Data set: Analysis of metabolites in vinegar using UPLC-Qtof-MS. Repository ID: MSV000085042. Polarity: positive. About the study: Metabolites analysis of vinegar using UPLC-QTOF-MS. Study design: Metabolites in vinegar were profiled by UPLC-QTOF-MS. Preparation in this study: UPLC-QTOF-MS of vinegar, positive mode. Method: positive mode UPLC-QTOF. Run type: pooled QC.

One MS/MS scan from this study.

dict(id=1, precursor_mz=446.3239, rt_sec=148, MZ=[79.0536, 85.0285, 89.0574, 90.0608, 93.0693, 95.0868, 149.1380, 369.2458, 422.3150, 422.3273], height=[865, 3142, 2449, 308, 313, 633, 396, 3117, 1333, 9999], label=["C6H7+", "C4H5O2+", "", "", "", "C7H11+", "", "", "", "C25H44NO4+"])
Likely the lipid CAR 18:2 (C25H45NO4, [M+Na]+). This ion alone may not settle the call.
